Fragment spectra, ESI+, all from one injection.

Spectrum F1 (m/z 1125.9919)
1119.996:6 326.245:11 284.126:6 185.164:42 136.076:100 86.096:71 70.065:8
Low-mass fragments fit 86.096 C5H12N+, 70.065 C4H8N+. Possible markers: 86.096 (leucine or isoleucine immonium). Formula: undetermined. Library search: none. Observed at 503 s.

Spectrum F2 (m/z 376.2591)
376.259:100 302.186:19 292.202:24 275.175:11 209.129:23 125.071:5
[M+H]+ of C21H33N3O3, probably CC(C)(C)C(=O)Nc1cc(NC(=O)C(C)(C)C)cc(NC(=O)C(C)(C)C)c1. Observed at 620 s.
Peak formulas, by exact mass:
125.071: C6H9N2O+
209.129: C11H17N2O2+
275.175: C16H23N2O2+ (*c1cc(NC(=O)C(C)(C)C)cc(NC(=O)C(C)(C)C)c1)
292.202: C16H26N3O2+ (*Nc1cc(NC(=O)C(C)(C)C)cc(NC(=O)C(C)(C)C)c1)
302.186: C17H24N3O2+ loss of C4H10O
376.259: C21H34N3O3+ (precursor)
Structure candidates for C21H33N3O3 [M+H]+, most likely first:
CC(C)(C)C(=O)Nc1cc(NC(=O)C(C)(C)C)cc(NC(=O)C(C)(C)C)c1, p=0.71
other, p=0.29

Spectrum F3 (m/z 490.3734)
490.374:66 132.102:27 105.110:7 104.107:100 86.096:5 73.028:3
Likely LDGCC 16:0, CCCCCCCCCCCCCCCC(=O)OCC(O)COC(OCC[N+](C)(C)C)C(=O)[O-] or a close isomer (C26H51NO7, [M+H]+). Observed at 839 s.
Peak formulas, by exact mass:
86.096: C5H12N+
104.107: C5H14NO+
132.102: C6H14NO2+
490.374: C26H52NO7+ (precursor)
Structure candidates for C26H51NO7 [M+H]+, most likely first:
LDGCC 16:0, CCCCCCCCCCCCCCCC(=O)OCC(O)COC(OCC[N+](C)(C)C)C(=O)[O-], p=0.84
other, p=0.16

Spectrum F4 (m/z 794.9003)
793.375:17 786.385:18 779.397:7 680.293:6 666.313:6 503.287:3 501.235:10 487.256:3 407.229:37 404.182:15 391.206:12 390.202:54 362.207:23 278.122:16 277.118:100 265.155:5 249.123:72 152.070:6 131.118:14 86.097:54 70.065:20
Low-mass fragments fit 86.097 C5H12N+, 70.065 C4H8N+. Possible markers: 70.065 (proline immonium). Formula: undetermined. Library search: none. Observed at 569 s.

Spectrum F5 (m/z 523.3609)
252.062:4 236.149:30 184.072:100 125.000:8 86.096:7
Ion formula probably C26H53NO7P+. What was isolated is the M+1 isotope of that ion. Observed at 769 s.

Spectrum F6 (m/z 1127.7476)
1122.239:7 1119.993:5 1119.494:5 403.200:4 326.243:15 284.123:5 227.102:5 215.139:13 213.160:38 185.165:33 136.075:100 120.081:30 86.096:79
Low-mass fragments fit 120.081 C8H10N+, 86.096 C5H12N+. Possible markers: 120.081 (phenylalanine immonium), 86.096 (leucine or isoleucine immonium). Formula: undetermined. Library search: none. Observed at 495 s.

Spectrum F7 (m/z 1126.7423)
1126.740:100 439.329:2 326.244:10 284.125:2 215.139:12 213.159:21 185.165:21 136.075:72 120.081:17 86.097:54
Low-mass fragments fit 120.081 C8H10N+, 86.097 C5H12N+. Possible markers: 120.081 (phenylalanine immonium), 86.097 (leucine or isoleucine immonium). Formula: undetermined. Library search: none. Observed at 493 s.

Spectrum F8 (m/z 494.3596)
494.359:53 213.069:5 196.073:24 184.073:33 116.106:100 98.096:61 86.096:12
Ion formula probably C25H53NO6P+. Observed at 789 s.
Peak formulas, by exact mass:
86.096: C5H12N+
98.096: C6H12N+
116.106: C6H14NO+
196.073: C6H15NO4P+
494.359: C25H53NO6P+ (precursor)

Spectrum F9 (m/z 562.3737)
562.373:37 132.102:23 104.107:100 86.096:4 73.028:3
Tentatively LDGCC 22:6, CCC=CCC=CCC=CCC=CCC=CCC=CCCC(=O)OCC(O)COC(OCC[N+](C)(C)C)C(=O)[O-] or a related isomer (C32H51NO7, [M+H]+). Likely class: Glycerolipids. Observed at 794 s.
Peak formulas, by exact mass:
104.107: C5H14NO+
132.102: C6H14NO2+
562.373: C32H52NO7+ (precursor)
Structure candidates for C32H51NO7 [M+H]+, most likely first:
LDGCC 22:6, CCC=CCC=CCC=CCC=CCC=CCC=CCCC(=O)OCC(O)COC(OCC[N+](C)(C)C)C(=O)[O-], p=0.67
CCC=CCC=CCC=CCC=CCC=CCC=CCCC(=O)OC(CO)COC(OCC[N+](C)(C)C)C(=O)[O-] (in silico), p=0.03
other, p=0.30

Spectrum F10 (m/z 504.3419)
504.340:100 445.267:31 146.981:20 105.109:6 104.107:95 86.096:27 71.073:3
A weak lead: LPC O-16:0, C24H52NO6P, [M+Na]+. Observed at 781 s.
Peak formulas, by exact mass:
86.096: C5H12N+
104.107: C5H14NO+
146.981: C2H5NaO4P+
445.267: C21H43NaO6P+ loss of C3H9N
504.340: C24H52NNaO6P+ (precursor)

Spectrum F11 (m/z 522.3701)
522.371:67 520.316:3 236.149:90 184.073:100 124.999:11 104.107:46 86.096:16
Low-mass fragments fit 104.107 C5H14NO+, 86.096 C5H12N+. Possible markers: 104.107 (choline). Formula: undetermined. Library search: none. Observed at 789 s.

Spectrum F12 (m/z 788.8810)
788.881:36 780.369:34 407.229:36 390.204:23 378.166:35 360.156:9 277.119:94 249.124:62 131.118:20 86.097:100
Low-mass fragments fit 131.118 C6H15N2O+, 86.097 C5H12N+. Possible markers: 86.097 (leucine or isoleucine immonium). Formula: undetermined. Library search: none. Observed at 512 s.

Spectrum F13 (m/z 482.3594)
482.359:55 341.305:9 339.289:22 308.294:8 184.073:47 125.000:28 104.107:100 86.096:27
Likely the lipid LPC O-16:0 (C24H52NO6P, [M+H]+). Observed at 817 s.
Peak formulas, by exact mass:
86.096: C5H12N+
104.107: C5H14NO+
125.000: C2H6O4P+
339.289: C21H39O3+
341.305: C21H41O3+
482.359: C24H53NO6P+ (precursor)

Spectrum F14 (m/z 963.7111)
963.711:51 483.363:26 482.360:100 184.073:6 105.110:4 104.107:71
Ion formula probably C48H105N2O12P2+. Observed at 786 s.
Peak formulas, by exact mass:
104.107: C5H14NO+
963.711: C48H105N2O12P2+ (precursor)

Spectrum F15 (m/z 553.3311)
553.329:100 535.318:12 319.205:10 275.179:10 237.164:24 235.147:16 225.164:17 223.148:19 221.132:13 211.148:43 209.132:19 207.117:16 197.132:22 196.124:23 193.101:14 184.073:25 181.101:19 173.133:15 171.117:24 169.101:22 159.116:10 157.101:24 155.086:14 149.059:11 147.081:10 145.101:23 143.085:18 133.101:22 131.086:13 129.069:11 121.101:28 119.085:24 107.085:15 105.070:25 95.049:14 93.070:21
Candidate ion formulas, none certain: C37H45O4+ 0.53. The first would be C37H44O4 as [M+H]+. If C37H45O4+: main product ions: 535.318 C37H43O3+, 319.205 C23H27O+, 275.179 C21H23+, 237.164 C18H21+, 235.147 C18H19+, 225.164 C17H21+, 223.148 C17H19+, 221.132 C17H17+, 211.148 C16H19+, 209.132 C16H17+, 207.117 C16H15+, 197.132 C15H17+, 193.101 C15H13+, 181.101 C14H13+, 173.133 C13H17+, 171.117 C13H15+, 169.101 C13H13+, 159.116 C12H15+, 157.101 C12H13+, 155.086 C12H11+, 149.059 C9H9O2+, 147.081 C10H11O+, 145.101 C11H13+, 143.085 C11H11+, 133.101 C10H13+, 131.086 C10H11+, 129.069 C10H9+, 121.101 C9H13+, 119.085 C9H11+, 107.085 C8H11+, 105.070 C8H9+, 95.049 C6H7O+, 93.070 C7H9+. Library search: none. Observed at 919 s.

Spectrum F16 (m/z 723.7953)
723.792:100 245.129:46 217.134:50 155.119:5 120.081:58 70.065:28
Low-mass fragments fit 155.119 C8H15N2O+, 120.081 C8H10N+, 70.065 C4H8N+. Possible markers: 120.081 (phenylalanine immonium), 70.065 (proline immonium). Formula: undetermined. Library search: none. Observed at 519 s.

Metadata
Sample origin: Orbicella faveolata
Instrument: impact II
Preparation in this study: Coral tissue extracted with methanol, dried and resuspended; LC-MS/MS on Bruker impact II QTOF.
Health: healthy (SCTLD absent)
Treatment: epoxy
Setting: ECA
Material: coral tissue extract
Time: Fall
Dataset: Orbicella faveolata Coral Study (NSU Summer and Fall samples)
